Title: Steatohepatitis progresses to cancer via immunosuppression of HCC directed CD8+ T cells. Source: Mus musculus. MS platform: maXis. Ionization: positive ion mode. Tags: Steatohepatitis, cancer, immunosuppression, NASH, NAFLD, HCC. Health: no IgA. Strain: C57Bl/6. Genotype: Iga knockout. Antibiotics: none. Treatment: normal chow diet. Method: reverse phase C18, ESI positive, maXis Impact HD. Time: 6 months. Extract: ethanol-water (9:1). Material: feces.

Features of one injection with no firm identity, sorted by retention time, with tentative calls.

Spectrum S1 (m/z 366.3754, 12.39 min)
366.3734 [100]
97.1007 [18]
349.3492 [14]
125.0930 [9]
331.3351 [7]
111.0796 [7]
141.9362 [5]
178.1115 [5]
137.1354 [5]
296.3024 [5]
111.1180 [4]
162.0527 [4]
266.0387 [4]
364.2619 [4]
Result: The ion is C24H48NO+. This scan alone may not settle the call.

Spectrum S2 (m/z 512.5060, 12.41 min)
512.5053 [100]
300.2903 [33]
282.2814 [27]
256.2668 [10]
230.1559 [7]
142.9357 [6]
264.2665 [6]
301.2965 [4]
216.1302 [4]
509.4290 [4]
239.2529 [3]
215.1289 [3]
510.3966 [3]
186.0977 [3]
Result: Ion formula probably C32H66NO3+.

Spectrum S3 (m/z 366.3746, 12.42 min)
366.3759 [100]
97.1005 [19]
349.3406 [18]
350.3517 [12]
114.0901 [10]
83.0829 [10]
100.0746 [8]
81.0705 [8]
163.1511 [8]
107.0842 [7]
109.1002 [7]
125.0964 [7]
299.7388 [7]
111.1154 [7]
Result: Fragments with one fitting formula: 125.0964 C8H13O+, 97.1005 C7H13+, 81.0705 C6H9+.

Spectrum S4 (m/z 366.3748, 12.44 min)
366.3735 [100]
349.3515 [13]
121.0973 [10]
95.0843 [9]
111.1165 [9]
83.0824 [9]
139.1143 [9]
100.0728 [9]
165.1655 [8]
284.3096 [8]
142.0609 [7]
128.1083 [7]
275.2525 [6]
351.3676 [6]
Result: Ion formula probably C24H48NO+.

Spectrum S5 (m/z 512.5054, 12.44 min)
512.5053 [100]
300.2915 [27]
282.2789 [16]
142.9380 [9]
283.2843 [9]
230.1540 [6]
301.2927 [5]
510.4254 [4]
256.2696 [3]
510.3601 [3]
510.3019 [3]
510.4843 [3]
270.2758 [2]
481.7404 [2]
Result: Ion formula probably C32H66NO3+.

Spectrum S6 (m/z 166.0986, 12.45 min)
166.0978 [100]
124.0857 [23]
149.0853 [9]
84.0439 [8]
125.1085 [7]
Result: Ion formula probably C8H12N3O+. This scan alone may not settle the call.

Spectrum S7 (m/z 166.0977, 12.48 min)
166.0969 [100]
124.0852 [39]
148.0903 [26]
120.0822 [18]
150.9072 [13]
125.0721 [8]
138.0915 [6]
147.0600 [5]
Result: The ion is C8H12N3O+. This scan alone may not settle the call.

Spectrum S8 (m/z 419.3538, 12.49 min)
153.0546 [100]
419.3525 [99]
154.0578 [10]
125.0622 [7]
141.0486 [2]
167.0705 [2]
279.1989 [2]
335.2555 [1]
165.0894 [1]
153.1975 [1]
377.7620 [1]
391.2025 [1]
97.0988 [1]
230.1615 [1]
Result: Ion formula probably C27H47O3+. This scan alone may not settle the call. Estimated probability 0.84.
Annotated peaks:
- 153.0546 = C8H9O3+
- 419.3525 = C27H47O3+ (precursor)

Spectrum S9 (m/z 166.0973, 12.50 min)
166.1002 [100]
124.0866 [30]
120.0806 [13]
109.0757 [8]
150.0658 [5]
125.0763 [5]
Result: Tentative formulas, best first: C8H12N3O+, score 0.26. Precursor loses C2H2O to 124.0866. Fragments with one fitting formula: 124.0866 C6H10N3+, 120.0806 C8H10N+, 109.0757 C6H9N2+. Possible markers: 120.0806 (phenylalanine immonium).

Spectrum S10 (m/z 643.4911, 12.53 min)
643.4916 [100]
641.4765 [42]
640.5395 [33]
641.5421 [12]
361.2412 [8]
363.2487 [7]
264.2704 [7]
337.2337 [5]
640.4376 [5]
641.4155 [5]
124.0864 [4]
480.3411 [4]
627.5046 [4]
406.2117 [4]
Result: Ion formula probably C38H68NaO6+. This scan alone may not settle the call.

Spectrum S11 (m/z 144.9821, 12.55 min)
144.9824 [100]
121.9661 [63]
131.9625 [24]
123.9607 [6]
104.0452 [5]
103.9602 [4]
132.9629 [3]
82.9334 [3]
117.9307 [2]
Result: Likely inorganic or metal-containing ion. Estimated probability 0.80.

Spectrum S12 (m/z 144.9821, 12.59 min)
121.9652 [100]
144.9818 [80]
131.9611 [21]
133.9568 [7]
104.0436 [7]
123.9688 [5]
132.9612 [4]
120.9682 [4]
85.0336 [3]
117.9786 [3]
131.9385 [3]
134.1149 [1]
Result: Likely inorganic or metal-containing ion. Estimated probability 0.80.

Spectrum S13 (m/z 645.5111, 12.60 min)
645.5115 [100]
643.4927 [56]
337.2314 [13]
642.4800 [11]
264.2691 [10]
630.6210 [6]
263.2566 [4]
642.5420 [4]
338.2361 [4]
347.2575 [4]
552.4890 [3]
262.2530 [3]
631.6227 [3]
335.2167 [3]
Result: Ion formula probably C40H69O6+. This scan alone may not settle the call.

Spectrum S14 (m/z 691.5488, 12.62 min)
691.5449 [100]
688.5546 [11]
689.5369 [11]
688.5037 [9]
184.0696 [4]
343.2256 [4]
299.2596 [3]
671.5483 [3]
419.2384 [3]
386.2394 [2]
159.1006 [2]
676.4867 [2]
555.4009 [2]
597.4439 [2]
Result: Unknown.

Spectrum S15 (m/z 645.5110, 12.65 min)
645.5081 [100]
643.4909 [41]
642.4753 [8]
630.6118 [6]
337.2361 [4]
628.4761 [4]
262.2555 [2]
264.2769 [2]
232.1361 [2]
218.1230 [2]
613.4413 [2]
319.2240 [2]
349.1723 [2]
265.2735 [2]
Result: Ion formula probably C40H69O6+.

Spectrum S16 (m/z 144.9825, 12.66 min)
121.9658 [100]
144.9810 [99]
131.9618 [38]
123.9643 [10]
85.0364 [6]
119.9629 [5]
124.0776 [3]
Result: Likely inorganic or metal-containing ion. Estimated probability 0.80.

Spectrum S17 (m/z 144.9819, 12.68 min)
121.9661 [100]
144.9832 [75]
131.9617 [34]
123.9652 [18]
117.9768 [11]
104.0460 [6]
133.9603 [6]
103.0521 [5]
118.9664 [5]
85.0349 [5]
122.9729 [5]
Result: Likely inorganic or metal-containing ion. Estimated probability 0.80.

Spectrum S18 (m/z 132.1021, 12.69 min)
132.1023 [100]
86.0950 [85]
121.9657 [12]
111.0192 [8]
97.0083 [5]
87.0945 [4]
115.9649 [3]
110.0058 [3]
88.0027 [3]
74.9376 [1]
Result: The ion is C6H14NO2+. This scan alone may not settle the call.

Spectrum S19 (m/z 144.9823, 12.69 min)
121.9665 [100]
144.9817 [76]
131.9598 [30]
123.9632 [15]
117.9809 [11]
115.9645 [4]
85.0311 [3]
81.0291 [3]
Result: Likely inorganic or metal-containing ion. Estimated probability 0.80.

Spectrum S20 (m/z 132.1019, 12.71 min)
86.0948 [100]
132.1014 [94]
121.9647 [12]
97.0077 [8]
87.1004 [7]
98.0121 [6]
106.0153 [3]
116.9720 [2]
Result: The ion is C6H14NO2+. This scan alone may not settle the call.

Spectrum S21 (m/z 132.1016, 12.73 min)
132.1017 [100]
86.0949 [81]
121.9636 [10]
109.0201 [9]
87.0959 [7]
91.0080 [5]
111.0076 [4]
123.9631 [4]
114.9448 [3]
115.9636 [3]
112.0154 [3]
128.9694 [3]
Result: Precursor loses CH2O2 to 86.0949.

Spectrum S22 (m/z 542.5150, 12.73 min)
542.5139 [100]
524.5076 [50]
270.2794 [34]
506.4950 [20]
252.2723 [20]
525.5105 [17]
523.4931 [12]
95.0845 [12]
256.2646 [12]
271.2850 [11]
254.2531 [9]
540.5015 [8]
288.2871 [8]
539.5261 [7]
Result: The ion is C33H68NO4+.

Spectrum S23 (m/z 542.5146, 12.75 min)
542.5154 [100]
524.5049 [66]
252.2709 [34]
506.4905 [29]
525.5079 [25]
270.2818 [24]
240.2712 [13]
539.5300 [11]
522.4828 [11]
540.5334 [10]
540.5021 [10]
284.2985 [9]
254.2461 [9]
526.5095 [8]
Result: Likely formula C33H67NO4 ([M+H]+, ion C33H68NO4+).

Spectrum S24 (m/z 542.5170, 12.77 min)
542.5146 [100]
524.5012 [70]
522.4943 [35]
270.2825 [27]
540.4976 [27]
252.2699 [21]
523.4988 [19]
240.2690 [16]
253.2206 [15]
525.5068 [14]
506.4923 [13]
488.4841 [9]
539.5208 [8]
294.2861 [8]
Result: The ion is C33H68NO4+. This scan alone may not settle the call.

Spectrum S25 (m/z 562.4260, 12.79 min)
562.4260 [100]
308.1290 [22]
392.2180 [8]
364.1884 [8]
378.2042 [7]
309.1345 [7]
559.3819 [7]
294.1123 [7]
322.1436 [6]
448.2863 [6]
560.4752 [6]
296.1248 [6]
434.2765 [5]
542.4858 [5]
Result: Tentative formulas, best first: C30H61NO6P+, score 0.34.

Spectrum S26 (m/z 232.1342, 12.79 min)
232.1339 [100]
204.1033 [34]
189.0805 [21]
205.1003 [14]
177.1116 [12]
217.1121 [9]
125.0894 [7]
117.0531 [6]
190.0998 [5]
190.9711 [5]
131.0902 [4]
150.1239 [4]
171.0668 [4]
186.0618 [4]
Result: Ion formula probably C14H18NO2+. This scan alone may not settle the call.

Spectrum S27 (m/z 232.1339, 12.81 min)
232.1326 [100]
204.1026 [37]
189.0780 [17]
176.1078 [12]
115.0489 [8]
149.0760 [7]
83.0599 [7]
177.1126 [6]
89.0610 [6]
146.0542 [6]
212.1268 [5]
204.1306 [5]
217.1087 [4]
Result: Ion formula probably C14H18NO2+.

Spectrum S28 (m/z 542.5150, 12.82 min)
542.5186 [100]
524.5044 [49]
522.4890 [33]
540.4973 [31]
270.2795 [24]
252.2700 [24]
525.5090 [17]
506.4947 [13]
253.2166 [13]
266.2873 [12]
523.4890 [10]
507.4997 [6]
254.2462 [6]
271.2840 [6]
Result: Tentative formulas, best first: C33H68NO4+, score 0.96. Top candidate: [M+H]+ of C33H67NO4. If C33H68NO4+: fragments: 524.5044 C33H66NO3+, 270.2795 C17H36NO+, 253.2166 C16H29O2+.

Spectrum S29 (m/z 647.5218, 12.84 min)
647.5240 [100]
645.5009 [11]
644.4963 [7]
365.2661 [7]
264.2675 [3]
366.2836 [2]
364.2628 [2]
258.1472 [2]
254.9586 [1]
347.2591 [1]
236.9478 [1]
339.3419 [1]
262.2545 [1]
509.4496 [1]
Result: Unknown.
